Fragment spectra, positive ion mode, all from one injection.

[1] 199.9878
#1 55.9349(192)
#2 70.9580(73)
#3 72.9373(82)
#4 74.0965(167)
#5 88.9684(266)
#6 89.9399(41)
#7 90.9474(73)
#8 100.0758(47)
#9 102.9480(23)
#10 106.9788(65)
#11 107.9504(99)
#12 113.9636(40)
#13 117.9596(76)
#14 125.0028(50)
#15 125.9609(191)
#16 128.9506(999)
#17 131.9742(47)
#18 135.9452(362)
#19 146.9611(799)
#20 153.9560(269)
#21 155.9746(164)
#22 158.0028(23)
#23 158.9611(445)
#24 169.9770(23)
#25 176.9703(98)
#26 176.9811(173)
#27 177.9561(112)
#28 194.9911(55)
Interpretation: Likely inorganic or metal-containing ion. It comes off at 0.1 min.

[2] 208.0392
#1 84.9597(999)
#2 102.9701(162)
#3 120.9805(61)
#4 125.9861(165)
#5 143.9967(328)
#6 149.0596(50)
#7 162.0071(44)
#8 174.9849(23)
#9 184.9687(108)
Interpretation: Probably not a sample metabolite as such: calcium adduct ion, CaC7H10N3O2+. It comes off at 0.1 min.

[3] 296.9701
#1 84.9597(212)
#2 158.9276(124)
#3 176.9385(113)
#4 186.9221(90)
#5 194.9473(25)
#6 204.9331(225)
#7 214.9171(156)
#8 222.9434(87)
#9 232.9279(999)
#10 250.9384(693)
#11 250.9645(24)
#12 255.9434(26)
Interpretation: Likely inorganic or metal-containing ion. It comes off at 0.1 min.

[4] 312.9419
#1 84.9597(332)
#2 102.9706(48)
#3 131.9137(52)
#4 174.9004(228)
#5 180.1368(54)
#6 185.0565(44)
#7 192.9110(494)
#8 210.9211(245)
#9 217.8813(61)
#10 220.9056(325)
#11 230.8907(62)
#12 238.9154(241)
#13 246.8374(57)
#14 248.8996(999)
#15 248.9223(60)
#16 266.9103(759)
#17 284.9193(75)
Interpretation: Likely inorganic or metal-containing ion. It comes off at 0.1 min.

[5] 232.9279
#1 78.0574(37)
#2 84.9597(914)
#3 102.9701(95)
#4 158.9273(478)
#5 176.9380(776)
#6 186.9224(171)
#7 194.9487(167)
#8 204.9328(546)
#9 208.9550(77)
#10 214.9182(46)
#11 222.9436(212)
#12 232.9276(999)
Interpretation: Likely inorganic or metal-containing ion. It comes off at 0.2 min.

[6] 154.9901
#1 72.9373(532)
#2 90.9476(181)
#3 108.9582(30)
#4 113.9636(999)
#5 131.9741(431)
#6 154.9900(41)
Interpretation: Likely inorganic or metal-containing ion. It comes off at 0.2 min.

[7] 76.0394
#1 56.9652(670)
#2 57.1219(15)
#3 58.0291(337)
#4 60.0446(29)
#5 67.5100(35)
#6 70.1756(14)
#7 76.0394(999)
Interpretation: Composition C2H6NO2+; not identified further. It comes off at 0.2 min.

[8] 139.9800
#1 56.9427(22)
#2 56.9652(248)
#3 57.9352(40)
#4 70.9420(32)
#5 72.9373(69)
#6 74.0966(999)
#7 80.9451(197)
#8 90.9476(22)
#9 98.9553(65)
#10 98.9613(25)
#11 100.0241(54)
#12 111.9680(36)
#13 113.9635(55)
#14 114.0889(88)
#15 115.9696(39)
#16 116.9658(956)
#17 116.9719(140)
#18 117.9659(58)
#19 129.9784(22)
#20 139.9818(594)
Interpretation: Likely inorganic or metal-containing ion. It comes off at 0.2 min.

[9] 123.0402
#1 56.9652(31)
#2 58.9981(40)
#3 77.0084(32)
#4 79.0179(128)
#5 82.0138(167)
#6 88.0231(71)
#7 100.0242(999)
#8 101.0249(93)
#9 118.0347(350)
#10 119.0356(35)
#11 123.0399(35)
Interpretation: Probably not a sample metabolite as such: magnesium adduct ion, MgC4H7N2O+. It comes off at 0.2 min.

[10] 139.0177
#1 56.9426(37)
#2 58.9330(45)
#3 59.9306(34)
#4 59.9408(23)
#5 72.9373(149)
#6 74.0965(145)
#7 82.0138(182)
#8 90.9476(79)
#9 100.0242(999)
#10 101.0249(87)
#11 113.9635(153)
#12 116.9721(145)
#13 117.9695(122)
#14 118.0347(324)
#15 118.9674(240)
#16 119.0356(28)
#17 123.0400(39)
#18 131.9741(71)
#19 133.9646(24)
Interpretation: Likely inorganic or metal-containing ion. A better scan would help confirm this. It comes off at 0.2 min.

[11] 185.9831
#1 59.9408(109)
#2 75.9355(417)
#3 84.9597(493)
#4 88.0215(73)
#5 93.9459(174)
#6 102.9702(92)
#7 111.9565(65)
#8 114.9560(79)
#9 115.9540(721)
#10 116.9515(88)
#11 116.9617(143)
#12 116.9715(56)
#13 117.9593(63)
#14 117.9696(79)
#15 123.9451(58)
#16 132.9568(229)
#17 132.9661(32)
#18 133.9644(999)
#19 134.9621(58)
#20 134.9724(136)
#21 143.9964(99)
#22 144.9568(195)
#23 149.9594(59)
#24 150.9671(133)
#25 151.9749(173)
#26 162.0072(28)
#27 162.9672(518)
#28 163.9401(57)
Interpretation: Likely inorganic or metal-containing ion. It comes off at 0.3 min.

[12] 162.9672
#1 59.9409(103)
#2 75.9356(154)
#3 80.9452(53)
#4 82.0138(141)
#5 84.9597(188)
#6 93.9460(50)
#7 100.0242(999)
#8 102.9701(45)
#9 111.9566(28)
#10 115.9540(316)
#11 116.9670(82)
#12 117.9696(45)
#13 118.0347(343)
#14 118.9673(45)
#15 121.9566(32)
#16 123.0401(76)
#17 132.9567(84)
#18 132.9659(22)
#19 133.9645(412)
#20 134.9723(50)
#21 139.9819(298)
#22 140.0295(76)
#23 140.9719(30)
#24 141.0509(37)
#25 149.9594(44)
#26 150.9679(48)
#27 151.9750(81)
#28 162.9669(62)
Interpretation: Likely inorganic or metal-containing ion. It comes off at 0.3 min.

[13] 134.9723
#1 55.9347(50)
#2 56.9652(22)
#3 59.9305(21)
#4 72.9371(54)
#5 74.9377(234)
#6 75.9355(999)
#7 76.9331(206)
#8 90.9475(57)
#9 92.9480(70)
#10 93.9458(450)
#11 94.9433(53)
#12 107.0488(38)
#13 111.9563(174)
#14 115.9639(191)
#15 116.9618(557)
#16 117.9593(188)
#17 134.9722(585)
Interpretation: Likely inorganic or metal-containing ion. It comes off at 0.3 min.

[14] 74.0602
#1 56.0499(999) "C3H6N+ (H2O lost)"
#2 56.9652(38)
#3 57.0339(425) "C3H5O+ (NH3 lost)"
#4 74.0602(707) "precursor"
Interpretation: Ion C3H8NO+, likely [M+H]+ of C3H7NO; structure open. It comes off at 0.3 min.
Candidates for C3H7NO [M+H]+, with the chance of each: 0.21 Aminoacetone, CC(=O)CN; 0.04 Propanamide, CCC(N)=O; 0.03 3-Aminopropanal, NCCC=O; 0.72 none of these

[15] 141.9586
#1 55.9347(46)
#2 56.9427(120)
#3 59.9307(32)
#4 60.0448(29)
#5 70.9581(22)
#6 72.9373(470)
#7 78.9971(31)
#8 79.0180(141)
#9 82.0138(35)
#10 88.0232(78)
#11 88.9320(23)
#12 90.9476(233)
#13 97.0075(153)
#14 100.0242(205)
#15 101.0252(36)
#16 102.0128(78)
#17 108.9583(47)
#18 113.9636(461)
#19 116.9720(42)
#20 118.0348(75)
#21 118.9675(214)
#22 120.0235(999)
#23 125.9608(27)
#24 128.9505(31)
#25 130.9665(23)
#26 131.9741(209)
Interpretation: Likely inorganic or metal-containing ion. A better scan would help confirm this. It comes off at 0.3 min.

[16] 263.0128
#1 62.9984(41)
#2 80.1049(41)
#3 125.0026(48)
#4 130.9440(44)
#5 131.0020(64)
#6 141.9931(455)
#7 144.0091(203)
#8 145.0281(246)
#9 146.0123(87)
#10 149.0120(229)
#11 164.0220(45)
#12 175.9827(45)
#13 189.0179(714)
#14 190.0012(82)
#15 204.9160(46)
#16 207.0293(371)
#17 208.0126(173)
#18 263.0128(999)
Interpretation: Composition C6H12N2NaO4S2+; not identified further. It comes off at 0.3 min.

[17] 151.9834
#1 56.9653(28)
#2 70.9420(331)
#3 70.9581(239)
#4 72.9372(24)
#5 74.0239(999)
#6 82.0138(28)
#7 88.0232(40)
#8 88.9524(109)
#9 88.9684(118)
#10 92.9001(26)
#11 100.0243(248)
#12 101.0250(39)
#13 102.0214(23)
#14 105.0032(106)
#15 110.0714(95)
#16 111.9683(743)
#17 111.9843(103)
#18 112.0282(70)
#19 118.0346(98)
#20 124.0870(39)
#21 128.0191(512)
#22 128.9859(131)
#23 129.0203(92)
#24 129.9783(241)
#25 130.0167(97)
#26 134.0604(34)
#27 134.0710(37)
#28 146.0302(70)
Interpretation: Composition C3H6NO2S2+; not identified further. Possibly formed in the source. Much of the strong signal is not assigned to this ion. It comes off at 0.3 min.

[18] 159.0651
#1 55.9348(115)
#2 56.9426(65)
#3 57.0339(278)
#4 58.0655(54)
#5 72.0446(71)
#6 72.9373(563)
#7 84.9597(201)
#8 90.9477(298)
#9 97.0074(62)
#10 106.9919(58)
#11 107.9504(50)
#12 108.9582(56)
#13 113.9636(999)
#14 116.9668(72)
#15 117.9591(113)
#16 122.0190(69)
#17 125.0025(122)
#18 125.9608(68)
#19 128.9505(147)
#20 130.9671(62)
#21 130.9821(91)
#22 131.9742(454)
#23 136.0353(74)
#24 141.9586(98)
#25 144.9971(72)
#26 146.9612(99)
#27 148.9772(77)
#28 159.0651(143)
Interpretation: Ion formula probably C7H11O4+. The call may need more than this one scan. Much of the strong signal is not assigned to this ion. It comes off at 0.3 min.

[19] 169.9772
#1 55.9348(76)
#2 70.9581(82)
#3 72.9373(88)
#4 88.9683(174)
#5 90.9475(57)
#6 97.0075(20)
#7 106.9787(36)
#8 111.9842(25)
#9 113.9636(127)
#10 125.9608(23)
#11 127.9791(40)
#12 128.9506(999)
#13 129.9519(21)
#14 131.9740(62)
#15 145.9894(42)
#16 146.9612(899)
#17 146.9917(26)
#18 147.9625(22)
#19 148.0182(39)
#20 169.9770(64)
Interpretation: Likely inorganic or metal-containing ion. It comes off at 0.3 min.

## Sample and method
Source given for the study: food fermentation metagenome
Mass spectrometer: Q Exactive
Preparation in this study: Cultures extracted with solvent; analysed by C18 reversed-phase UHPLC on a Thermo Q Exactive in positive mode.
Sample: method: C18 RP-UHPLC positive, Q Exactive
Study: cheese cultures - Jan 2018
Tags: cheese, bacteria, fungi, untargeted
Repository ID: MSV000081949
